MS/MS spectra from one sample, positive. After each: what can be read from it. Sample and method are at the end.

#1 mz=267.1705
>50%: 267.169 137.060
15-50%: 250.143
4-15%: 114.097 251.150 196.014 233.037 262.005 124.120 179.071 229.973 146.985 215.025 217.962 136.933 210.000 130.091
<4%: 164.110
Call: Ion formula probably C14H23N2O3+. (p = 0.88). Retention time: 1.0 min.

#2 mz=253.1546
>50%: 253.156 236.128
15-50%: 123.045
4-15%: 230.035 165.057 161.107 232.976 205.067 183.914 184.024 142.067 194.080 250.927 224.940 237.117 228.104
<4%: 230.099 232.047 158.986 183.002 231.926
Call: C13H21N2O3+; most likely C13H20N2O3 as [M+H]+. No structure assigned. (p = 0.74). Retention time: 0.5 min.
Ranked candidates for C13H20N2O3 [M+H]+: N-(4-aminobutyl)-3-(3,4-dihydroxyphenyl)propanimidic acid, NCCCCNC(=O)CCc1ccc(O)c(O)c1: 8%; CC12CCC(C(=O)NCCN)(C(=O)C1=O)C2(C)C: 6%; other: 86%

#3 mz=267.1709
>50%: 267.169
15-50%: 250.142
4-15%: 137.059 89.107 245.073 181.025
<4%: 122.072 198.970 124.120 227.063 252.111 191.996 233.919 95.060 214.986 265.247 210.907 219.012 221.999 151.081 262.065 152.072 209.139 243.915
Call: Ion formula probably C14H23N2O3+. (p = 0.81). Retention time: 1.0 min.
Ranked candidates for C14H22N2O3 [M+H]+: COc1cc(CCC(=O)NCCCCN)ccc1O: 10%; other: 90%

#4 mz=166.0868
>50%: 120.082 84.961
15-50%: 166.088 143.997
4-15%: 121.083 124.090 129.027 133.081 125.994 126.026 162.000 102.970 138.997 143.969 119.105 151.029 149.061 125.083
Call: [M+H]+ of C9H11NO2, probably Phenylalanine, NC(Cc1ccccc1)C(=O)O. (p = 0.85). Retention time: 0.6 min.
Ranked candidates for C9H11NO2 [M+H]+: Phenylalanine, NC(Cc1ccccc1)C(=O)O: 85%; other: 15%

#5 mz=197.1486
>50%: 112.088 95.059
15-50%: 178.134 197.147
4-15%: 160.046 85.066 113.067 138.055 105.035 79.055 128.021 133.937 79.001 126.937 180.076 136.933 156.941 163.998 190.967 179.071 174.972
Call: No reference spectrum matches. No confident formula. Retention time: 0.8 min.

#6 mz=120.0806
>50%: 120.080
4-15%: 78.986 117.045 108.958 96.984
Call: Ion formula probably C8H10N+. May be an in-source fragment. Retention time: 0.5 min.

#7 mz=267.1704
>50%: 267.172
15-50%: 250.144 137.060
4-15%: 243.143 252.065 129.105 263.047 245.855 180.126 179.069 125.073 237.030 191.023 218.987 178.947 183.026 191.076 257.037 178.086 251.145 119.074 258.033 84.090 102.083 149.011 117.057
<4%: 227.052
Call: C14H23N2O3+; most likely C14H22N2O3 as [M+H]+. No structure assigned. Retention time: 1.0 min.

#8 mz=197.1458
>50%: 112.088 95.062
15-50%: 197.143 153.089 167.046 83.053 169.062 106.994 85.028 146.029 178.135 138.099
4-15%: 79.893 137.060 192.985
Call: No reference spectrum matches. No confident formula. Retention time: 0.7 min.

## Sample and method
Organism: Homo sapiens
Instrument: impact
Material: feces
Extract: ethanol-water (9:1)
Method: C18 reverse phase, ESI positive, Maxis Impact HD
Time: day 12
Clinical group: healthy
Study: Malawi Legume Study
MassIVE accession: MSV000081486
